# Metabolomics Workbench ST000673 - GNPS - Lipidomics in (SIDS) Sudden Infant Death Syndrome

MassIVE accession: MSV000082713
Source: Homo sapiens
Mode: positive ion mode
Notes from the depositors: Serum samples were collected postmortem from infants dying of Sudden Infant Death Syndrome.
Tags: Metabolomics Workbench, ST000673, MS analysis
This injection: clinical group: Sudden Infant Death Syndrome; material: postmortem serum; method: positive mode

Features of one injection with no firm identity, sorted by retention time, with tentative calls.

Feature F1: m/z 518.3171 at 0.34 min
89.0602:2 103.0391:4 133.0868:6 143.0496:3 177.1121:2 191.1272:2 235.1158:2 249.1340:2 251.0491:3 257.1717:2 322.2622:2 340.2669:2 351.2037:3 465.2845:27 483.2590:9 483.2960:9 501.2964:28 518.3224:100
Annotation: Small ions: 133.0868 C6H13O3+, 103.0391 C4H7O3+, 89.0602 C4H9O2+. Often a marker: 133.0868 (polyethylene glycol unit); isomers are possible. Formula: undetermined. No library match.

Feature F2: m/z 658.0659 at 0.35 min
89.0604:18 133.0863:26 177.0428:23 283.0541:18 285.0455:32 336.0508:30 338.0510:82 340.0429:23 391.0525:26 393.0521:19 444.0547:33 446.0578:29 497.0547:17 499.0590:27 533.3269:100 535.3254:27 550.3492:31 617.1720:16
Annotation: Small ions: 133.0863 C6H13O3+, 89.0604 C4H9O2+. Often a marker: 133.0863 (polyethylene glycol unit), 89.0604 (polyethylene glycol unit); isomers are possible. Formula: undetermined. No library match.

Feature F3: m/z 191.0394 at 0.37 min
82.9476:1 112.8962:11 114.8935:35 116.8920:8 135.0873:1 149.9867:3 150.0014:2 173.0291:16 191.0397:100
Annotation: Likely inorganic or metal-containing ion.

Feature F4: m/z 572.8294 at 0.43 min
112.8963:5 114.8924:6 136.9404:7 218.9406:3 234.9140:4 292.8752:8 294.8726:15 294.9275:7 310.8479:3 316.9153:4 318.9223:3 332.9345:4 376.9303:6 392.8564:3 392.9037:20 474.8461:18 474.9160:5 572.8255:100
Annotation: Likely inorganic or metal-containing ion.

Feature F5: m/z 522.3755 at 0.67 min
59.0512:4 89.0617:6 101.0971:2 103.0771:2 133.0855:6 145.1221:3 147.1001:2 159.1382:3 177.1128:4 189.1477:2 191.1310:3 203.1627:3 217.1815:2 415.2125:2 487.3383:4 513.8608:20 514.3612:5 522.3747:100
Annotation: Losses from the precursor: H2O + NH3 to 487.3383. Small ions: 101.0971 C6H13O+. Formula: undetermined. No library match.

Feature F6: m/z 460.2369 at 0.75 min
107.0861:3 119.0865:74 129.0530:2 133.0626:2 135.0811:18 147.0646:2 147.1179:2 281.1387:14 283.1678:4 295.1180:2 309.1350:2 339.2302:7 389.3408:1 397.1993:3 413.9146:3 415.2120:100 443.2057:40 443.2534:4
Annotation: Small ions: 135.0811 C9H11O+, 119.0865 C9H11+. Formula: undetermined. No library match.

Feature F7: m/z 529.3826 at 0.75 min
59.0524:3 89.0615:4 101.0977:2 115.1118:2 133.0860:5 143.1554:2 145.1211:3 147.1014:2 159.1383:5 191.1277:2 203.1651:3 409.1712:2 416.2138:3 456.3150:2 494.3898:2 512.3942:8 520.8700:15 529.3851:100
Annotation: Small ions: 159.1383 C9H19O2+. Formula: undetermined. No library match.

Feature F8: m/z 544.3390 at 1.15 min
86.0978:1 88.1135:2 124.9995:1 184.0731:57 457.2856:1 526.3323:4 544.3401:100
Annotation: Tentatively the lipid LPC 20:4 (C28H50NO7P, [M+H]+).
Peak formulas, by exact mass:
- 184.0731 C5H15NO4P+
- 526.3323 C28H49NO6P+
- 544.3401 C28H51NO7P+ (precursor)

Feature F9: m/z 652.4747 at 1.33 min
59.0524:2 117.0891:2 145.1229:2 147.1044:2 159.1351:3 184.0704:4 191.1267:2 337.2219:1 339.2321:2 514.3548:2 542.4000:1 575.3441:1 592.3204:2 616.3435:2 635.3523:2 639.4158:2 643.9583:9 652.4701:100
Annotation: Small ions: 145.1229 C8H17O2+. Formula: undetermined. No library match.

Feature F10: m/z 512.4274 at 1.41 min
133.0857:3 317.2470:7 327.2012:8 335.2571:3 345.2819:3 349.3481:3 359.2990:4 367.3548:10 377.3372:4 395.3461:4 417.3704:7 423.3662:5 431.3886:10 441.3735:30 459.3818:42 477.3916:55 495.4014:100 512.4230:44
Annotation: Losses from the precursor: NH3 to 495.4014, H2O + NH3 to 477.3916. Formula: undetermined. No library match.

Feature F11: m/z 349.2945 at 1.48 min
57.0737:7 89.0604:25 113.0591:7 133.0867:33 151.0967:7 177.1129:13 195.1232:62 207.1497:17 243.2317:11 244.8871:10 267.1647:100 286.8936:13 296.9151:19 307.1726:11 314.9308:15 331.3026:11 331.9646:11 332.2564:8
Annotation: The ion is C19H41O5+. Another ion of the same compound would help confirm this.

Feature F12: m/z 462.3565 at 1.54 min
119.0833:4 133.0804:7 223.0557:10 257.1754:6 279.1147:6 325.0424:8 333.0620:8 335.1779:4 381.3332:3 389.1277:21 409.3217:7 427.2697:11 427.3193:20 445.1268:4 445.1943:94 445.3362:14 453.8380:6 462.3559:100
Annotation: Tentative composition C28H48NO4+.

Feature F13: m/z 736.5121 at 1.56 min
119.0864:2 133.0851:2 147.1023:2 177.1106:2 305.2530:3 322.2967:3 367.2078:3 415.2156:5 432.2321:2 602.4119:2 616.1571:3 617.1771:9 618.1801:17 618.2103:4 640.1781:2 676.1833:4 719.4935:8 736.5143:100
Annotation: Small ions: 147.1023 C7H15O3+, 119.0864 C9H11+. Formula: undetermined. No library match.

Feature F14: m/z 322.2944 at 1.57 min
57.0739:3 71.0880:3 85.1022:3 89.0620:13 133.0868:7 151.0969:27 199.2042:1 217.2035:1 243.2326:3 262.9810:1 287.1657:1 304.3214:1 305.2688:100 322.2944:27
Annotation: Tentatively 2-[2-(2-undecoxyethoxy)ethoxy]ethanol, CCCCCCCCCCCOCCOCCOCCO or a related isomer (C17H36O4, [M+NH4]+). Likely class: Organooxygen compounds.
Structure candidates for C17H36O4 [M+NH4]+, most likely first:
- 2-[2-(2-undecoxyethoxy)ethoxy]ethanol, CCCCCCCCCCCOCCOCCOCCO, p=65%
- something else, p=35%
Peak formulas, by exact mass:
- 151.0969 C6H15O4+
- 305.2688 C17H37O4+
- 322.2944 C17H40NO4+ (precursor)

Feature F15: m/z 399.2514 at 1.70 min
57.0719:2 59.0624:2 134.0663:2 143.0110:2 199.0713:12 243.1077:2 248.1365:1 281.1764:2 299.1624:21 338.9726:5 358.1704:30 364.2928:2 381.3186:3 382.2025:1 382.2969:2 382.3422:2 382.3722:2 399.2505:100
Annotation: Tentative composition C18H40O7P+.

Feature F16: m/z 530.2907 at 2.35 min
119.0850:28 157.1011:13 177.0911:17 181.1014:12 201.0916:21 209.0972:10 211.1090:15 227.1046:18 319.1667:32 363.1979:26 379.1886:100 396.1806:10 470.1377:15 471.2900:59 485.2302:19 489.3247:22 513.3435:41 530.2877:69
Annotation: Small ions: 157.1011 C12H13+, 119.0850 C9H11+. Formula: undetermined. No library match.

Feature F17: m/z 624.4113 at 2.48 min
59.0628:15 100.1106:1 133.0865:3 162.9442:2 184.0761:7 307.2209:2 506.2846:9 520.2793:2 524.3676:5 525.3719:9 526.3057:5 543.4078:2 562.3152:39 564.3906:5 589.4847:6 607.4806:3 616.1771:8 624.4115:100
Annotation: Losses from the precursor: C2H4O2 to 564.3906. Small ions: 133.0865 C6H13O3+. Formula: undetermined. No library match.

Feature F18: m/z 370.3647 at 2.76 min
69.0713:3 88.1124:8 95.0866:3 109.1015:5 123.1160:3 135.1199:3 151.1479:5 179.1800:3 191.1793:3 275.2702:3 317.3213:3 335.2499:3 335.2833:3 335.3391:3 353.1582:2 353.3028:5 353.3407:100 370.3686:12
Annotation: Likely formula C23H44O2 ([M+NH4]+, ion C23H48NO2+).
Peak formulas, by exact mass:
- 109.1015 C8H13+
- 151.1479 C11H19+
- 353.3407 C23H45O2+
- 370.3686 C23H48NO2+ (precursor)

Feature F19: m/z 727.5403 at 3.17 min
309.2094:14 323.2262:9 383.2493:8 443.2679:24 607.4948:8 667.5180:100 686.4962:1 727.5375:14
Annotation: Formula candidates: C38H81O8P2+, score 0.30. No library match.

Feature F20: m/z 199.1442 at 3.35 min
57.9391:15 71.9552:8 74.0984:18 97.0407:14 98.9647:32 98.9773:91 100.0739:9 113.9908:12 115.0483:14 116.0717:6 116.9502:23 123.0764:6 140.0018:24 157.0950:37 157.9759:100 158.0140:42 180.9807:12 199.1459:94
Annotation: Tentative composition C10H19N2O2+. The call may need more than this one scan. Some main peaks are unassigned, so the spectrum may be mixed.

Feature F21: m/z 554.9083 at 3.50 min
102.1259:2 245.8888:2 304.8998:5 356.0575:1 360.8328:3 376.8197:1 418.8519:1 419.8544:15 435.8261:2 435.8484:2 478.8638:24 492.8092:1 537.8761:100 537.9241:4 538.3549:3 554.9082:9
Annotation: Likely inorganic or metal-containing ion.

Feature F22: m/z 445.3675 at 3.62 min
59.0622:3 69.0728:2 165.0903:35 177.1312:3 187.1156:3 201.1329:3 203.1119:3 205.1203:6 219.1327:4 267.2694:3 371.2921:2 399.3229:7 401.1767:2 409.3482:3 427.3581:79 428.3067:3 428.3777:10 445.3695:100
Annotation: Likely formula C29H48O3 ([M+H]+, ion C29H49O3+). A better scan would help confirm this.
Structure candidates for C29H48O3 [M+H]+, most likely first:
- b-hydroxy-4b-methyl-5a-cholest-7-ene-4a-carboxylate, CC(C)CCCC(C)C1CCC2C3=CCC4C(C)(CCC(O)C4(C)C(=O)O)C3CCC21C, p=17%
- something else, p=83%
Peak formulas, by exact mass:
- 165.0903 C10H13O2+
- 427.3581 C29H47O2+
- 445.3695 C29H49O3+ (precursor)

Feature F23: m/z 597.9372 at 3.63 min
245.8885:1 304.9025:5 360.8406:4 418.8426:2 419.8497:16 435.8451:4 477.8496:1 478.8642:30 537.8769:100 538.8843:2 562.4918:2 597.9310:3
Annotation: Likely inorganic or metal-containing ion.

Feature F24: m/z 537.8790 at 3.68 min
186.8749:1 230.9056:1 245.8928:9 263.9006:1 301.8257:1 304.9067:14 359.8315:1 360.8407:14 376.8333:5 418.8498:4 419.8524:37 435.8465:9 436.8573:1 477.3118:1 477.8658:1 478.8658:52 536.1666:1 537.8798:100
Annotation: Likely inorganic or metal-containing ion.

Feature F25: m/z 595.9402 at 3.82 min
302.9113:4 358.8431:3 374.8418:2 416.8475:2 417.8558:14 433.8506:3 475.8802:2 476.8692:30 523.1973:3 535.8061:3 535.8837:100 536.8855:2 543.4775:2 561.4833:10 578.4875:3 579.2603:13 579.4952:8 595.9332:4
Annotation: Likely inorganic or metal-containing ion.
